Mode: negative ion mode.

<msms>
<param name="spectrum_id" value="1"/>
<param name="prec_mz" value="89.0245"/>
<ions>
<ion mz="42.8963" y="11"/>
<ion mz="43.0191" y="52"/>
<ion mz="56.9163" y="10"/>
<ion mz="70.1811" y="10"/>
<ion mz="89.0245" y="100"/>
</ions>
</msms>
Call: The ion is C3H5O3-. A better scan would help confirm this. RT = 688 s Energy setting: 77.
Peak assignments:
- m/z 89.0245 C3H5O3- (precursor)
- m/z 43.0191 C2H3O-

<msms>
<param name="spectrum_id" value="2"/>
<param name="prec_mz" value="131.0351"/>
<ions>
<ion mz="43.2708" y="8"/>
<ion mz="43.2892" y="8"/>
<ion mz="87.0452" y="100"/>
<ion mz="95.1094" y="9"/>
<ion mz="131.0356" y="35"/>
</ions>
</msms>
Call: The ion is C5H7O4-. A better scan would help confirm this. RT = 688 s Energy setting: 77.
Peak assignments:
- m/z 131.0356 C5H7O4- (precursor)
- m/z 87.0452 C4H7O2-

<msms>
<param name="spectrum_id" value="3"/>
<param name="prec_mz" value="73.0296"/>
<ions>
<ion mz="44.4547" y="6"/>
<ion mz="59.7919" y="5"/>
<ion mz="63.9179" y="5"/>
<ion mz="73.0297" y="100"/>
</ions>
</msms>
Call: The ion is C3H5O2-. A better scan would help confirm this. RT = 688 s Energy setting: 77.

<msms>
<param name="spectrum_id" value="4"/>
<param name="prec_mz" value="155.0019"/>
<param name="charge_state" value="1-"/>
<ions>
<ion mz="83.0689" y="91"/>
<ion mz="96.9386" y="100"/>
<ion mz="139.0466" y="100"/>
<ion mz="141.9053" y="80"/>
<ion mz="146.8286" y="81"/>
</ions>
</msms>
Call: Ion formula probably C3H7O5S-. A better scan would help confirm this. Some main peaks are unassigned, so the spectrum may be mixed. RT = 686 s Energy setting: 77.

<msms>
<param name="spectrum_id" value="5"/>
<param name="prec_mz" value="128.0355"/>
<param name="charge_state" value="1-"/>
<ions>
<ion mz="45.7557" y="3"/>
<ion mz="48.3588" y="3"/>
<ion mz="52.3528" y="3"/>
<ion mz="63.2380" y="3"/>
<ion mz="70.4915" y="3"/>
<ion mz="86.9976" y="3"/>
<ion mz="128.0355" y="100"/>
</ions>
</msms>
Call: Ion formula probably C5H6NO3-. A better scan would help confirm this. RT = 686 s Energy setting: 77.

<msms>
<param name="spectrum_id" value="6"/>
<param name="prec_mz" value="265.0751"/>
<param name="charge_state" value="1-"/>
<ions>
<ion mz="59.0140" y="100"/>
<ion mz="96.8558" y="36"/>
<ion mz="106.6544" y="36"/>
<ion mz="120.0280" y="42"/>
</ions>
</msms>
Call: Ion formula probably C10H17O6S-. A better scan would help confirm this. Some main peaks are unassigned, so the spectrum may be mixed. RT = 686 s Energy setting: 77.

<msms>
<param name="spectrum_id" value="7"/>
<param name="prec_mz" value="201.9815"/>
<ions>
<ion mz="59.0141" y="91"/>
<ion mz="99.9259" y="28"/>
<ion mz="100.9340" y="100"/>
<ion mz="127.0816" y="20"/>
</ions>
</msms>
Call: Likely inorganic or metal-containing ion. A better scan would help confirm this. RT = 688 s Energy setting: 77.

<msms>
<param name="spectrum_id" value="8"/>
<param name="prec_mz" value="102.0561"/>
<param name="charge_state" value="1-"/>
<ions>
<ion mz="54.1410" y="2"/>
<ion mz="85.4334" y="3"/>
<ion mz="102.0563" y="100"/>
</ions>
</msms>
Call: The ion is C4H8NO2-. A better scan would help confirm this. RT = 687 s Energy setting: 77.

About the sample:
Species: Escherichia coli
Mass spectrometer: Thermo Orbitrap Exploris 240
Preparation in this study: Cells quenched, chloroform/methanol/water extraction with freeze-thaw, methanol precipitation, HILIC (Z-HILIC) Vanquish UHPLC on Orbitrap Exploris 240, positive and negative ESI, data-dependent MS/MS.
Time: 0 h
Material: bacterial cell pellet
Strain: clinical isolate
Treatment: untreated growth control
Data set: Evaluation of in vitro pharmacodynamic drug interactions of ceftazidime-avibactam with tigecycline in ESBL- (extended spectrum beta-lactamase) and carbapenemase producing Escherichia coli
